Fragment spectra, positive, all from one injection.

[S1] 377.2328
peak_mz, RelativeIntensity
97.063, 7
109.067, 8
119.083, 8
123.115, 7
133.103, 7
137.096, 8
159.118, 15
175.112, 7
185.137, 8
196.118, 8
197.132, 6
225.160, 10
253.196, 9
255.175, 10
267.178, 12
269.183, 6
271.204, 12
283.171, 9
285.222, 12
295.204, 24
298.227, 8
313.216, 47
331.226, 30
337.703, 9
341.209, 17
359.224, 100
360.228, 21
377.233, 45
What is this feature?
Likely formula C22H32O5 ([M+H]+, ion C22H33O5+). Retention 215 s.

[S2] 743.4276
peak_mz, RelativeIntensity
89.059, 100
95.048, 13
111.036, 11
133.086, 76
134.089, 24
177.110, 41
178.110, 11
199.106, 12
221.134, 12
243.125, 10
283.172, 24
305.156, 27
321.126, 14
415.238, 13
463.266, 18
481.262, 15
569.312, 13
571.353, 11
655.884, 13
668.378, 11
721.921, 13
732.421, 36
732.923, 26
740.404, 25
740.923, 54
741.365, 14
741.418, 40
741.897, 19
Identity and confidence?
Small ions: 133.086 C6H13O3+, 89.059 C4H9O2+. Possible markers: 133.086 (polyethylene glycol unit), 89.059 (polyethylene glycol unit). Retention 214 s.

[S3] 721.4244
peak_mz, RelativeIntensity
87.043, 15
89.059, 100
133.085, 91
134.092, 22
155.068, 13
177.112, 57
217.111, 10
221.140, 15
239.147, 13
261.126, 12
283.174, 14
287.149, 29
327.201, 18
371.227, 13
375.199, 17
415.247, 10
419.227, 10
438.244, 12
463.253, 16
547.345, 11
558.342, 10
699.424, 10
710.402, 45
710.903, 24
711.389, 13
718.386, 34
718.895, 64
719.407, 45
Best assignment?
Small ions: 89.059 C4H9O2+, 87.043 C4H7O2+. Possible markers: 89.059 (polyethylene glycol unit). Retention 213 s.

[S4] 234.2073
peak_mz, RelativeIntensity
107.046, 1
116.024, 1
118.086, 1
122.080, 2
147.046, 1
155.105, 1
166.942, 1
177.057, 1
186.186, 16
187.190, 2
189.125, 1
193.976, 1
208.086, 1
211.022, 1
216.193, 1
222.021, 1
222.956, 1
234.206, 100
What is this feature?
Likely formula C12H27NO3 ([M+H]+, ion C12H28NO3+). A better scan would help confirm this. Retention 215 s.
Fragment ions: m/z 118.086 C5H12NO2+ | m/z 122.080 C4H12NO3+ | m/z 186.186 C11H24NO+ (loss of CH4O2) | m/z 234.206 C12H28NO3+ precursor
Ranked candidates for C12H27NO3 [M+H]+: N,N-bis(2-hydroxyethyl)octan-1-amine oxide, CCCCCCCC[N+]([O-])(CCO)CCO: 0.48 | CCCCC(CC)C[N+]([O-])(CCO)CCO (in silico): 0.03 | none of these: 0.49

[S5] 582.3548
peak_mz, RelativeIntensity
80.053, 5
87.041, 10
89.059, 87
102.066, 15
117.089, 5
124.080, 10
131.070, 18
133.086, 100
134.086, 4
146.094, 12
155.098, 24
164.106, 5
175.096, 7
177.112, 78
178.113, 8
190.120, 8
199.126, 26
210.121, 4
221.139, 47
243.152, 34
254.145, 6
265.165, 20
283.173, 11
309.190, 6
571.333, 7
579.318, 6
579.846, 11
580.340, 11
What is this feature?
Small ions: 133.086 C6H13O3+, 89.059 C4H9O2+. Possible markers: 133.086 (polyethylene glycol unit), 89.059 (polyethylene glycol unit). Retention 215 s.

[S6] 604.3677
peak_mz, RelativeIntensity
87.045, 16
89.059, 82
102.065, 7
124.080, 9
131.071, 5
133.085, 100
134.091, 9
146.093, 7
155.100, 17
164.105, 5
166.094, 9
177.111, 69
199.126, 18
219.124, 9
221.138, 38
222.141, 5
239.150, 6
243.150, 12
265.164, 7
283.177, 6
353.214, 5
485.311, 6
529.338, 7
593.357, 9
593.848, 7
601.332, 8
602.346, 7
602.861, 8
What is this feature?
Ion formula probably C30H54NO11+. A better scan would help confirm this. Retention 217 s.
Fragment ions: m/z 87.045 C4H7O2+ | m/z 89.059 C4H9O2+ | m/z 133.085 C6H13O3+ | m/z 177.111 C8H17O4+ | m/z 221.138 C10H21O5+ | m/z 265.164 C12H25O6+ | m/z 353.214 C16H33O8+ | m/z 485.311 C26H45O8+ | m/z 529.338 C28H49O9+ (loss of C2H5NO2)

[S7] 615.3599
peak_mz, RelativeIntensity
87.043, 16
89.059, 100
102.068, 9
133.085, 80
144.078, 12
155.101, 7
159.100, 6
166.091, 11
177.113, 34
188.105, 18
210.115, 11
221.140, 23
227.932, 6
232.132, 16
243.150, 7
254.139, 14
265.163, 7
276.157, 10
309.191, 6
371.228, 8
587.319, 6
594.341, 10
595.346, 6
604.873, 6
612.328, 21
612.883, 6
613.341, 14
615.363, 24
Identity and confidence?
Ion formula probably C28H55O14+. Another ion of the same compound would help confirm this. Retention 217 s.
Fragment ions: m/z 87.043 C4H7O2+ | m/z 89.059 C4H9O2+ | m/z 133.085 C6H13O3+ | m/z 159.100 C8H15O3+ | m/z 177.113 C8H17O4+ | m/z 265.163 C12H25O6+ | m/z 309.191 C14H29O7+ | m/z 371.228 C16H35O9+ | m/z 615.363 C28H55O14+ precursor

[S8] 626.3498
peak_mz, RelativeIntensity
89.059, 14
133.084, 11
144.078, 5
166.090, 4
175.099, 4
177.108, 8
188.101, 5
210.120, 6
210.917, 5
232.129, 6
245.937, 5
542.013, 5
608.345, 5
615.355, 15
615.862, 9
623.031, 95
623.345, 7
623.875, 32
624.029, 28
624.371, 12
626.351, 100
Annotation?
Ion formula probably C30H53NNaO11+. Another ion of the same compound would help confirm this. Much of the strong signal is not assigned to this ion. Retention 218 s.

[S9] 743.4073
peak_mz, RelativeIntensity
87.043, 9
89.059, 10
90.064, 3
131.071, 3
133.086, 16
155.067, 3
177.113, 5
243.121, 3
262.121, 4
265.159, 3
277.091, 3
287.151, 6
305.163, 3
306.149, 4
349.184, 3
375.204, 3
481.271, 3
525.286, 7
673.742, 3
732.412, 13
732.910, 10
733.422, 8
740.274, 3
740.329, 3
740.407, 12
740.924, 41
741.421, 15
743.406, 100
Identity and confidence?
Small ions: 133.086 C6H13O3+, 89.059 C4H9O2+, 87.043 C4H7O2+. Possible markers: 133.086 (polyethylene glycol unit), 89.059 (polyethylene glycol unit). Retention 213 s.

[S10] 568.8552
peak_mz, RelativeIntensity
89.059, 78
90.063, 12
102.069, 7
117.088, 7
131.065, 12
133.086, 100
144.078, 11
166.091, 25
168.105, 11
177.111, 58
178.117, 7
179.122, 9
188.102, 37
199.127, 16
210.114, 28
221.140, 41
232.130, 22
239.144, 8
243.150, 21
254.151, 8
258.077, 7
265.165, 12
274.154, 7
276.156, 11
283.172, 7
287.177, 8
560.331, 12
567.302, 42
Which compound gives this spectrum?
Small ions: 133.086 C6H13O3+, 89.059 C4H9O2+. Possible markers: 133.086 (polyethylene glycol unit), 89.059 (polyethylene glycol unit). Retention 214 s.

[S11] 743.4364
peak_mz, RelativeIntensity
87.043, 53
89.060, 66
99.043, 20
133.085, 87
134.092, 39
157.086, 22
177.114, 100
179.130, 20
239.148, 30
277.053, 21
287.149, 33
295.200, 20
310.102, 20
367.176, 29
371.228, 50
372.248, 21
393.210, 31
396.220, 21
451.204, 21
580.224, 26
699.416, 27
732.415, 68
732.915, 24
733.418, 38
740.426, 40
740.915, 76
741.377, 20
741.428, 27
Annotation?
Small ions: 157.086 C8H13O3+, 89.060 C4H9O2+. Possible markers: 89.060 (polyethylene glycol unit). Retention 215 s.

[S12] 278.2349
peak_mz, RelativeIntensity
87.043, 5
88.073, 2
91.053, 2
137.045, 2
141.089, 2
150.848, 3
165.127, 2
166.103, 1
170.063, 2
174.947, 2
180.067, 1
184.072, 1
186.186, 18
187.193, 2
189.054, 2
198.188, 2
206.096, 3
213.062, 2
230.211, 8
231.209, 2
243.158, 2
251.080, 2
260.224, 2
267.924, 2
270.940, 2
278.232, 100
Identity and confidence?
Mass differences fit H2O to 260.224. Retention 218 s.

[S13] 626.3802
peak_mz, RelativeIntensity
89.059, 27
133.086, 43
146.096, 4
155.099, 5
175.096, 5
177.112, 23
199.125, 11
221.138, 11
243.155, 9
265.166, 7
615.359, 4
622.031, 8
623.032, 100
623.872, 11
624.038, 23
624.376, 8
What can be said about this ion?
Small ions: 133.086 C6H13O3+, 89.059 C4H9O2+. Possible markers: 133.086 (polyethylene glycol unit), 89.059 (polyethylene glycol unit). Retention 219 s.

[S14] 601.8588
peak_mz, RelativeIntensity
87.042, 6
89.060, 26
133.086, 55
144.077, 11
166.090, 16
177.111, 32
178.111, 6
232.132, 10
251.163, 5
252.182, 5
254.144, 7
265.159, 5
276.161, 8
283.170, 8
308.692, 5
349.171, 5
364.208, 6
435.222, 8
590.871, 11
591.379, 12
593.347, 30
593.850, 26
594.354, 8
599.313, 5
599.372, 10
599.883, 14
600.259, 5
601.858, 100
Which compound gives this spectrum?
Small ions: 133.086 C6H13O3+, 89.060 C4H9O2+. Possible markers: 133.086 (polyethylene glycol unit), 89.060 (polyethylene glycol unit). Retention 216 s.

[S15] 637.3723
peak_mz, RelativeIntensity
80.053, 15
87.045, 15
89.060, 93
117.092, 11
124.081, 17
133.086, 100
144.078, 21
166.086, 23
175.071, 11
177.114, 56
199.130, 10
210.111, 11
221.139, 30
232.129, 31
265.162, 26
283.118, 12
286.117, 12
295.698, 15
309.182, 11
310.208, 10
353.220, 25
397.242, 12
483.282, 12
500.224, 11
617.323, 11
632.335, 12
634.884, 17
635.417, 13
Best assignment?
Small ions: 89.060 C4H9O2+, 87.045 C4H7O2+. Possible markers: 89.060 (polyethylene glycol unit). Retention 220 s.

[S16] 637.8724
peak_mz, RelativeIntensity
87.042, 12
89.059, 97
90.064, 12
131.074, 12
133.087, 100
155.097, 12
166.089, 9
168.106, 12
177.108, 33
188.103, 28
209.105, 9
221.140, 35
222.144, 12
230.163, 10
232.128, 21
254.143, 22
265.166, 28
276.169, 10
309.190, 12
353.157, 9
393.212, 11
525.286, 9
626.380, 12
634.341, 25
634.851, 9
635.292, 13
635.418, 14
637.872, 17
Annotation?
Small ions: 133.087 C6H13O3+, 89.059 C4H9O2+. Possible markers: 133.087 (polyethylene glycol unit), 89.059 (polyethylene glycol unit). Retention 219 s.

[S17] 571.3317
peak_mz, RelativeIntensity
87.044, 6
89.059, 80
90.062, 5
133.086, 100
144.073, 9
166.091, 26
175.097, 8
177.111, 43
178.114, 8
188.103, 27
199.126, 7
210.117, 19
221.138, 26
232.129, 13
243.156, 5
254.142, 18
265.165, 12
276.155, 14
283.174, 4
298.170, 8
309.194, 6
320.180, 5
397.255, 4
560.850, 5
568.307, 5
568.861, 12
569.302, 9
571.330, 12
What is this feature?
Ion formula probably C26H51O13+. Another ion of the same compound would help confirm this. Retention 214 s.
Fragment ions: m/z 87.044 C4H7O2+ | m/z 89.059 C4H9O2+ | m/z 133.086 C6H13O3+ | m/z 175.097 C8H15O4+ | m/z 177.111 C8H17O4+ | m/z 221.138 C10H21O5+ | m/z 265.165 C12H25O6+ | m/z 283.174 C12H27O7+ | m/z 571.330 C26H51O13+ precursor

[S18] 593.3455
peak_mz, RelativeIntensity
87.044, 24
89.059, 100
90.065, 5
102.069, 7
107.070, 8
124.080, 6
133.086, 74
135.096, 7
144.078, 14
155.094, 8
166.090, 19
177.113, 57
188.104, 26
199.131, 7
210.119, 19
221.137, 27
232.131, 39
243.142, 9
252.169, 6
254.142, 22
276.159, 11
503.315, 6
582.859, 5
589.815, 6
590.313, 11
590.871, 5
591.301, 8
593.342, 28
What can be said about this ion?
Small ions: 133.086 C6H13O3+, 107.070 C4H11O3+, 89.059 C4H9O2+, 87.044 C4H7O2+. Possible markers: 133.086 (polyethylene glycol unit), 89.059 (polyethylene glycol unit). Retention 216 s.

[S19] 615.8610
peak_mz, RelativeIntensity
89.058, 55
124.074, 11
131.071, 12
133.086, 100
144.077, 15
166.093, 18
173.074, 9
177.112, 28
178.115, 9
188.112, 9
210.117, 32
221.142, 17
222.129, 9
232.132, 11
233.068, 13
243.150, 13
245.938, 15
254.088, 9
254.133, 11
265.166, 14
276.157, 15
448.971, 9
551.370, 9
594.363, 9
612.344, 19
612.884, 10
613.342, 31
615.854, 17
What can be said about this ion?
Small ions: 131.071 C6H11O3+. Retention 218 s.

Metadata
Species: Homo sapiens
Mass spectrometer: maXis
Study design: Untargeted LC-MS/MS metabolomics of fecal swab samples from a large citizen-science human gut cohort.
Clinical group: healthy
Extract: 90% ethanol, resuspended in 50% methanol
Material: feces
Project: AmericanGut3K dataset
